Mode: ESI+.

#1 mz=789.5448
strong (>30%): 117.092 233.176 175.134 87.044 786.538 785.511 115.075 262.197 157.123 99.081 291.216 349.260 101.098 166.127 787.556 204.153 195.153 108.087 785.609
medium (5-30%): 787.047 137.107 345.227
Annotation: Low-mass fragments fit 157.123 C9H17O2+, 137.107 C8H13N2+, 117.092 C6H13O2+, 99.081 C6H11O+, 87.044 C4H7O2+. tR 8.8 min.

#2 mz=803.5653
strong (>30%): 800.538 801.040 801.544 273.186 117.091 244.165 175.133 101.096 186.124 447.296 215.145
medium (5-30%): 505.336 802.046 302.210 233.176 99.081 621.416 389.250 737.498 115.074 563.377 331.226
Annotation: Low-mass fragments fit 117.091 C6H13O2+, 99.081 C6H11O+. tR 8.8 min.

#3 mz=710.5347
strong (>30%): 365.137 [C22H21O5+] 430.296 [C26H40NO4+]
medium (5-30%): 366.139 710.540 [C44H72NO6+ (precursor)] 309.257 [C23H33+] 355.263 [C24H35O2+] 337.254 [C24H33O+] 145.102 310.262 245.159 708.517 431.299 319.245 707.470 227.140 356.267 367.142 157.123 [C9H17O2+] 199.150 157.102 [C12H13+] 235.158
weak (<5%): 337.102
Annotation: Ion formula probably C44H72NO6+. Confidence 0.51. tR 8.8 min.

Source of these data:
Sample origin: Homo sapiens
Instrument: maXis
This injection: material: feces
Study: Danone fermentation study
Repository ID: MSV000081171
